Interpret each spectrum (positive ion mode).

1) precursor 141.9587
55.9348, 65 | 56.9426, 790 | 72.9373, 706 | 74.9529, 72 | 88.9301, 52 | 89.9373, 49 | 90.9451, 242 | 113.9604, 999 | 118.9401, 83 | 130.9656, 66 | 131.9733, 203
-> Reads as inorganic or metal-containing ion. Retention time: 3.3 min.

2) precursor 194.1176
58.0655, 187 <C3H8N+> | 107.0445, 66 | 135.0431, 776 <C8H7O2+> | 188.9246, 40 | 194.1177, 999 <C11H16NO2+ (precursor)>
-> [M]+ of C11H16NO2; best candidate, uncertain: (4-carboxyphenyl)methyl-trimethylazanium, C[N+](C)(C)Cc1ccc(C(=O)O)cc1. Retention time: 3.4 min.
Chance of each structure for C11H16NO2 [M]+: 58% (4-carboxyphenyl)methyl-trimethylazanium, C[N+](C)(C)Cc1ccc(C(=O)O)cc1; 6% (3-carboxyphenyl)methyl-trimethylazanium, C[N+](C)(C)Cc1cccc(C(=O)O)c1; 36% none of these

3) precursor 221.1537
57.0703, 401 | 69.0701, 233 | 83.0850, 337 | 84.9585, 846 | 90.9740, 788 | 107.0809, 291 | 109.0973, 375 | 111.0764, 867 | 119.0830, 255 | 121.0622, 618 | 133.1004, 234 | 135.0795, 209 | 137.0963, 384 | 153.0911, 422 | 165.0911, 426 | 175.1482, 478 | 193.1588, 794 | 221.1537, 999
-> Likely formula C14H20O2 ([M+H]+, ion C14H21O2+). Retention time: 3.4 min.

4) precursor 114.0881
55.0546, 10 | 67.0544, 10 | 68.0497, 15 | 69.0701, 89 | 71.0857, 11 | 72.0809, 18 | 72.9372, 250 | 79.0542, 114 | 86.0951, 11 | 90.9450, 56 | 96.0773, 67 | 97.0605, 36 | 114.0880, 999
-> Mass differences fit NH3 to 97.0605, H2O to 96.0773. Retention time: 3.4 min.

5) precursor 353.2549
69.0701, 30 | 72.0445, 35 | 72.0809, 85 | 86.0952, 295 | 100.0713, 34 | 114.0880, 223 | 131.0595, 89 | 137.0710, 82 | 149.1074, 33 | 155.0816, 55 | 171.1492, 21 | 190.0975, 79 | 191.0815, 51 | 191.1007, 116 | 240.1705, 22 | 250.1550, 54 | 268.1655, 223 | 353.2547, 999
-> By mass alone: 131.0595 C8H7N2+, 72.0809 C4H10N+, 72.0445 C3H6NO+, 69.0701 C5H9+. Retention time: 3.4 min.

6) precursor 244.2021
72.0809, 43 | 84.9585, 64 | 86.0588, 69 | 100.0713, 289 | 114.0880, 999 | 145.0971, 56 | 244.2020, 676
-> Ion formula C12H26N3O2+; adduct and structure open. A better scan would help confirm this. Some main peaks are unassigned, so the spectrum may be mixed. Retention time: 3.4 min.

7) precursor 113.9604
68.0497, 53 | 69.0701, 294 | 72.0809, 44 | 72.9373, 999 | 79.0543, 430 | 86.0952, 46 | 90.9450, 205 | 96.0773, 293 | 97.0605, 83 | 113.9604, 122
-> No annotation. Retention time: 3.5 min.

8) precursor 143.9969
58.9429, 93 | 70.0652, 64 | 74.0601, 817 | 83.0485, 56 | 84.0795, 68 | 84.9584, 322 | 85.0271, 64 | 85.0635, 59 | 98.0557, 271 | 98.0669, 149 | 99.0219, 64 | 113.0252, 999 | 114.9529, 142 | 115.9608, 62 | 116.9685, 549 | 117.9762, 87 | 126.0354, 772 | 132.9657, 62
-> No annotation. Retention time: 3.5 min.

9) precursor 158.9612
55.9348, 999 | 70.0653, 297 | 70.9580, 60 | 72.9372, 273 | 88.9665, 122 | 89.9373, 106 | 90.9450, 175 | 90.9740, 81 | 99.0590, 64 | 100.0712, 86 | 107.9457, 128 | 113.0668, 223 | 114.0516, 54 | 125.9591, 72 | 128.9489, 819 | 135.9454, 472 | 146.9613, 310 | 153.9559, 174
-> Reads as inorganic or metal-containing ion. Retention time: 3.5 min.

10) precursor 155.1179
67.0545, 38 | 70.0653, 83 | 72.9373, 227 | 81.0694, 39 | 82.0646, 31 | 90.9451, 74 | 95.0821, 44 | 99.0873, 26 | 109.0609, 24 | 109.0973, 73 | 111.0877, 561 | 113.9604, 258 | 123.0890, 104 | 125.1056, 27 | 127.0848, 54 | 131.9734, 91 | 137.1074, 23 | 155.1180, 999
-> Best ion formula, uncertain: C8H15N2O+. Retention time: 3.6 min.

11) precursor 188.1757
58.0654, 219 <C3H8N+> | 72.0445, 46 <C3H6NO+> | 72.0809, 535 <C4H10N+> | 84.0795, 79 <C5H10N+> | 100.0712, 377 | 112.1079, 157 | 114.0880, 389 | 117.0988, 44 | 131.1169, 52 <C6H15N2O+> | 143.1178, 27 <C7H15N2O+> | 145.0760, 54 | 156.0768, 65 | 171.1491, 626 <C9H19N2O+> | 188.1756, 999 <C9H22N3O+ (precursor)>
-> [M+H]+ of C9H21N3O; best candidate, uncertain: N8-Acetylspermidine, CC(=O)NCCCCNCCCN. A better scan would help confirm this. Retention time: 3.6 min.
Chance of each structure for C9H21N3O [M+H]+: 66% N8-Acetylspermidine, CC(=O)NCCCCNCCCN; 3% 6-amino-N-(3-aminopropyl)hexanamide, NCCCCCC(=O)NCCCN; 31% none of these

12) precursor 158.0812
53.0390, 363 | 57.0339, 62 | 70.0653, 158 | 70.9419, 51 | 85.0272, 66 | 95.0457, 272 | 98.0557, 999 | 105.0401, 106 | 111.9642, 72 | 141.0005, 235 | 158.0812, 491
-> Ion formula C7H12NO3+; adduct and structure open. A better scan would help confirm this. Some main peaks are unassigned, so the spectrum may be mixed. Retention time: 3.6 min.

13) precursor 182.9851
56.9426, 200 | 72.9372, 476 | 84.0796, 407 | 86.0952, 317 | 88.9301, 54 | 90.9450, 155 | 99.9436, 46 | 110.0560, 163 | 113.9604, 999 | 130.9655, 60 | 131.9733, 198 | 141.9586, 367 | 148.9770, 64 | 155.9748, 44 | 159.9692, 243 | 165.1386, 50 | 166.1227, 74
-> Reads as inorganic or metal-containing ion. A better scan would help confirm this. Retention time: 3.6 min.

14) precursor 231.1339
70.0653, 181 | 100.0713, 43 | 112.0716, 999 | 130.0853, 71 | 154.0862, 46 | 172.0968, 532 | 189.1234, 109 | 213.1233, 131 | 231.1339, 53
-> Likely formula C10H18N2O4 ([M+H]+, ion C10H19N2O4+). Retention time: 3.6 min.

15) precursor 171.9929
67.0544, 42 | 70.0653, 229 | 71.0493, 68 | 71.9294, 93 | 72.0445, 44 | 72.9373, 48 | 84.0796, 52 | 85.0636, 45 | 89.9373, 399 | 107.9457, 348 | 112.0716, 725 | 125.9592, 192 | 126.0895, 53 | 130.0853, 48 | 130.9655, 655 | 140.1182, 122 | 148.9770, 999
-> Reads as iron adduct ion (FeC4H8N2O2+). Retention time: 3.7 min.

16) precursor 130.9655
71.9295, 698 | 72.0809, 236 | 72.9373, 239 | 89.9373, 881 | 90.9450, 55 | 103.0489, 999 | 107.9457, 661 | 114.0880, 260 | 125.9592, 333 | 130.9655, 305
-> Reads as inorganic or metal-containing ion. Retention time: 3.7 min.

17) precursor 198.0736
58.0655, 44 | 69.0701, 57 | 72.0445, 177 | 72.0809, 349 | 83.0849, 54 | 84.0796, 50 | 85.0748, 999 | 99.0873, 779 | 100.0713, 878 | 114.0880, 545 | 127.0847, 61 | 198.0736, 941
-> Best ion formula, uncertain: C7H13NNaO4+. Another ion of the same compound would help confirm this. Retention time: 3.7 min.

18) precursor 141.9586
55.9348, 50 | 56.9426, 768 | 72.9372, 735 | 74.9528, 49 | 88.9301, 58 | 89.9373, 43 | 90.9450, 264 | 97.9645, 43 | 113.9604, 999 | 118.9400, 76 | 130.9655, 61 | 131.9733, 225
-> Reads as inorganic or metal-containing ion. Retention time: 3.8 min.

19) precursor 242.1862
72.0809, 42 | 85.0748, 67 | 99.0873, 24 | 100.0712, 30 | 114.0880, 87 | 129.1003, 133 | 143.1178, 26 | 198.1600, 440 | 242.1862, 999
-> By mass alone: 143.1178 C7H15N2O+, 72.0809 C4H10N+. Retention time: 3.8 min.

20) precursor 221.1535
57.0702, 403 <C4H9+> | 69.0700, 226 <C5H9+> | 81.0693, 175 <C6H9+> | 83.0849, 256 <C6H11+> | 90.9740, 999 | 107.0808, 246 | 109.0972, 378 | 111.0764, 794 | 119.0829, 238 | 121.0621, 562 | 133.1002, 238 <C10H13+> | 135.0794, 178 <C9H11O+> | 137.0961, 355 <C9H13O+> | 153.0910, 362 <C9H13O2+> | 165.0909, 377 <C10H13O2+> | 175.1481, 486 <C13H19+> | 193.1587, 719 <C13H21O+> | 221.1535, 999 <C14H21O2+ (precursor)>
-> Likely formula C14H20O2 ([M+H]+, ion C14H21O2+). Retention time: 3.9 min.
Chance of each structure for C14H20O2 [M+H]+: 22% 2,6-Di-tert-butyl-1,4-benzoquinone, CC(C)(C)C1=CC(=O)C=C(C(C)(C)C)C1=O; 7% 3,5-Di-tert-butyl-o-benzoquinone, CC(C)(C)C1=CC(=O)C(=O)C(C(C)(C)C)=C1; 5% CC(C)(C)C1=CC(=O)C(C(C)(C)C)=CC1=O; 66% none of these

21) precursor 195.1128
70.0653, 103 <C4H8N+> | 89.0577, 16 | 98.0557, 100 | 122.0937, 15 | 125.0691, 129 | 136.0475, 13 | 167.1178, 157 <C9H15N2O+> | 195.1127, 999 <C10H15N2O2+ (precursor)>
-> Likely formula C10H14N2O2 ([M+H]+, ion C10H15N2O2+). A better scan would help confirm this. Retention time: 4.0 min.
Chance of each structure for C10H14N2O2 [M+H]+: 26% 3-(4,5,6,7-tetrahydro-1H-indazol-3-yl)propanoic acid, O=C(O)CCc1n[nH]c2c1CCCC2; 25% 3-(4,5,6,7-tetrahydro-1H-benzimidazol-2-yl)propanoic acid, O=C(O)CCc1nc2c([nH]1)CCCC2; 3% O=C(O)CCc1cn2c(n1)CCCC2; 46% none of these

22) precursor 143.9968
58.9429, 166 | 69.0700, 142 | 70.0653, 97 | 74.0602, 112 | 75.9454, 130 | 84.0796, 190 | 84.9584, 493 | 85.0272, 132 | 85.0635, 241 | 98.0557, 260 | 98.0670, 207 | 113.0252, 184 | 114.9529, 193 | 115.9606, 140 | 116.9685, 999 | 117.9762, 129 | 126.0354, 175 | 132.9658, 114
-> No annotation. Retention time: 4.0 min.

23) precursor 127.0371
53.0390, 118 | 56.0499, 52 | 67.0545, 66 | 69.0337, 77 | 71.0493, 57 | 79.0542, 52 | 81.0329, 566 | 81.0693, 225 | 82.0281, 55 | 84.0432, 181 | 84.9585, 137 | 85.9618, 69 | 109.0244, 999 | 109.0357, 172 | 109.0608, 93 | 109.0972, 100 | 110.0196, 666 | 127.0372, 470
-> By mass alone: 82.0281 C4H4NO+, 81.0329 C5H5O+, 79.0542 C6H7+, 71.0493 C4H7O+. Retention time: 4.1 min.

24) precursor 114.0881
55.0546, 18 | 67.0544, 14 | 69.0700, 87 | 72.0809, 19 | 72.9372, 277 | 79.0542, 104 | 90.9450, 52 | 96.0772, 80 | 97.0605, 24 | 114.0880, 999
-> Mass differences fit H2O to 96.0772. Retention time: 4.1 min.

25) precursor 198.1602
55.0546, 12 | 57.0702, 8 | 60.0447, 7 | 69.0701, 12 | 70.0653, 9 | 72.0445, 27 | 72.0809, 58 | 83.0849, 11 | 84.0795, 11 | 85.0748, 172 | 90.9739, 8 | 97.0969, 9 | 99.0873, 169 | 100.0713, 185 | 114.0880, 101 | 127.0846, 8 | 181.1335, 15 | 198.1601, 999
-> Best ion formula, uncertain: C10H20N3O+. Retention time: 4.1 min.

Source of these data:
Source: Caenorhabditis elegans
Instrument: Q Exactive HF
Method: positive ion mode
Material: spent medium (exo-metabolome)
Genotype: cest-33 mutant
Dataset: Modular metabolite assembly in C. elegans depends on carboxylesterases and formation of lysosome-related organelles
